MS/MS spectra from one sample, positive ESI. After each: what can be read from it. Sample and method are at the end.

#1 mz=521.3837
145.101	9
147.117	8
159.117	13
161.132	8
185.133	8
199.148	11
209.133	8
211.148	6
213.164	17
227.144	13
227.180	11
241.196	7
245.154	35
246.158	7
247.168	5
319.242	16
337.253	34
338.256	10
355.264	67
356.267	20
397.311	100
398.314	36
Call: Ion C31H53O6+, likely [M+H]+ of C31H52O6; structure open. Much of the strong signal is not assigned to this ion. RT = 4.1 min

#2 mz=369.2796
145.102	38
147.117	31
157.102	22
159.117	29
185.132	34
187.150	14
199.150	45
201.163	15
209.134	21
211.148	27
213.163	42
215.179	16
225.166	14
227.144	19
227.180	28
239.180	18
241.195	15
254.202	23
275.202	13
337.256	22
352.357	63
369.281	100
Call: Fragments with one fitting formula: 159.117 C12H15+, 147.117 C11H15+. RT = 4.1 min

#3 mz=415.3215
145.101	30	C11H13+
147.118	14
159.117	39	C12H15+
161.132	15	C12H17+
171.118	11
185.132	19	C14H17+
199.147	25	C15H19+
209.133	20
211.150	13
213.165	27
225.164	11	C17H21+
227.142	35	C16H19O+
227.178	19	C17H23+
245.153	51	C16H21O2+
246.158	12
319.240	15
337.253	28	C24H33O+ (C3H10O2 lost)
355.264	80	C24H35O2+ (C3H8O lost)
356.266	23
397.312	53
398.314	20
413.323	100
Call: Ion formula C27H43O3+; adduct and structure open. This ion alone may not settle the call. RT = 4.1 min

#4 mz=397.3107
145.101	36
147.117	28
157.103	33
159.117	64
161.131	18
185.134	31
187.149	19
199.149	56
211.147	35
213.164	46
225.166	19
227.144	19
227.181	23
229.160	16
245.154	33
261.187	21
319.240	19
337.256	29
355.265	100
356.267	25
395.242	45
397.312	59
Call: Ion formula probably C27H41O2+. May be an in-source fragment. RT = 4.1 min

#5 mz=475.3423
145.102	10	C11H13+
147.118	8	C11H15+
157.101	5	C12H13+
159.117	11	C12H15+
161.133	5
185.132	8	C14H17+
199.149	14	C15H19+
201.164	5	C15H21+
209.133	9	C16H17+
211.150	8
213.164	21	C16H21+
215.179	5	C16H23+
227.144	12
227.179	14	C17H23+
241.196	7
254.202	6
259.171	5
261.186	6
319.242	12
337.253	16
369.279	100	C25H37O2+
370.282	29
Call: Ion formula probably C29H47O5+. This ion alone may not settle the call. RT = 4.2 min

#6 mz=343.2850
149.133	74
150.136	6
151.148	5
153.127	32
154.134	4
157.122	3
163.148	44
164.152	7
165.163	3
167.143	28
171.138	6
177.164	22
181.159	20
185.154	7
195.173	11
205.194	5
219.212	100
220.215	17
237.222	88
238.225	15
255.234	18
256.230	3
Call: Ion formula C20H39O4+; adduct and structure open. RT = 4.2 min

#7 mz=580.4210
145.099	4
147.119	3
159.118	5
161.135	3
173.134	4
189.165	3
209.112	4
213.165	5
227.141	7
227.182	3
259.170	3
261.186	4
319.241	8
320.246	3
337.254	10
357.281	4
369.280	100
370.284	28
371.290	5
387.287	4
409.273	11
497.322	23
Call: Ion formula C33H58NO7+; adduct and structure open. This ion alone may not settle the call. Much of the strong signal is not assigned to this ion. RT = 4.3 min

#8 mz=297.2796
149.132	100	C11H17+
150.135	11
151.149	6
153.129	16
163.149	38	C12H19+
164.154	3
165.162	5
167.143	15	C11H19O+
177.164	22
179.178	3
181.158	6	C12H21O+
182.164	4
191.178	20
192.184	5
195.177	4
205.195	12
209.189	4	C14H25O+ (C5H12O lost)
247.242	49	C18H31+ (CH6O2 lost)
248.244	6
265.254	27
266.255	14
295.152	4
Call: Ion C19H37O2+, likely [M+H]+ of C19H36O2; structure open. Class: Fatty Acyls. A better scan would help confirm this. RT = 4.3 min

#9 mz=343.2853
149.133	67	C11H17+
150.136	5
153.127	30	C10H17O+
157.123	7	C9H17O2+
163.148	50	C12H19+
164.151	7
167.143	30	C11H19O+
168.145	4
171.139	6
177.164	24	C13H21+
181.159	15	C12H21O+
185.155	7
195.174	9	C13H23O+
199.169	6	C12H23O2+
205.195	6
219.212	98
220.214	20
237.222	100	C16H29O+
238.225	13
254.249	31
255.234	21
256.236	5
Call: [M+H]+ of C20H38O4; a weak lead is 3-butanoyloxyhexadecanoic acid, CCCCCCCCCCCCCC(CC(=O)O)OC(=O)CCC or something close to it. RT = 4.3 min.
Candidates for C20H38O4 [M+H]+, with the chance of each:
- 3-butanoyloxyhexadecanoic acid, CCCCCCCCCCCCCC(CC(=O)O)OC(=O)CCC: 39%
- 8-butanoyloxyhexadecanoic acid, CCCCCCCCC(CCCCCCC(=O)O)OC(=O)CCC: 3%
- not listed: 58%

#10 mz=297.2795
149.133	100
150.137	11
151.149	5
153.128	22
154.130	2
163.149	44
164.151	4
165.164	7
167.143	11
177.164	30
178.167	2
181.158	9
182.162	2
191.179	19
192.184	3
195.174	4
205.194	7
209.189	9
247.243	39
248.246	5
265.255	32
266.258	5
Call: Ion formula C19H37O2+; adduct and structure open. A better scan would help confirm this. RT = 4.3 min

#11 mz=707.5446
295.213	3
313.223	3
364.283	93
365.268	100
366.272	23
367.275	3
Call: Ion formula probably C40H76NaO8+. RT = 4.4 min

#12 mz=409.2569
147.116	2	C11H15+
157.103	1
161.132	2	C12H17+
175.148	2	C13H19+
185.135	2
195.102	3	C11H15O3+
199.145	1
211.148	1
213.165	2
223.093	1
225.109	5	C10H18NaO4+
225.166	2
226.116	1
253.143	21	C14H21O4+
254.149	4
281.167	1
321.206	38	C19H29O4+ (C2H9NaO2 lost)
322.207	7
365.230	2	C19H34NaO5+ (C2H4O lost)
407.279	22
409.256	100	C21H38NaO6+ (precursor)
Call: Ion formula probably C21H38NaO6+. A better scan would help confirm this. RT = 4.5 min

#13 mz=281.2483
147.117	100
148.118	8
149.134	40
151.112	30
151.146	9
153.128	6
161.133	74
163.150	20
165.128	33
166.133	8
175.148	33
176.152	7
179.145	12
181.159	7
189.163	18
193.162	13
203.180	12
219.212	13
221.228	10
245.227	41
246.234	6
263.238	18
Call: Ion formula probably C18H33O2+. A better scan would help confirm this. RT = 4.5 min

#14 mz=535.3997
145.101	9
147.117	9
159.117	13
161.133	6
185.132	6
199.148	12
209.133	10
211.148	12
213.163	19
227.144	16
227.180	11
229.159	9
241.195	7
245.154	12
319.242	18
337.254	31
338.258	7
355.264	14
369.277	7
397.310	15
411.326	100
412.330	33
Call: Ion C32H55O6+, likely [M+H]+ of C32H54O6; structure open. Much of the strong signal is not assigned to this ion. RT = 4.5 min

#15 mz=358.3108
145.100	3	C11H13+
147.117	11	C11H15+
149.132	11	C11H17+
151.112	2	C10H15O+
159.117	5	C12H15+
161.132	13	C12H17+
163.149	5	C12H19+
173.133	2	C13H17+
175.149	10	C13H19+
187.148	3	C14H19+
189.165	6
201.164	6	C15H21+
203.178	4
213.163	2	C16H21+
215.180	8
217.196	3
229.195	4	C17H25+
247.171	3
275.203	4
323.273	3	C24H35+ (H2O + NH3 lost)
341.288	3
358.311	100	C24H40NO+ (precursor)
Call: Ion formula probably C24H40NO+. RT = 4.5 min.
Candidates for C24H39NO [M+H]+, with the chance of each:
- CC12CCC3C(CCC4CC(C=CCCCN)CCC43C)C1CCC2=O: 10%
- CC(CCC#N)C1CCC2C3CCC4CC(O)CCC4(C)C3CCC12C: 6%
- C=CCC(C)(N)C1CCC2C3CC=C4CC(O)CCC4(C)C3CCC21C: 5%
- not listed: 79%

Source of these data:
Instrument: maXis
This injection: method: LC-MS/MS, maXis Q-ToF, positive mode; run type: standard; material: synthetic acyl ester mixture with fatty acid C4:0
Study: Synthetic mixtures of acyl esters
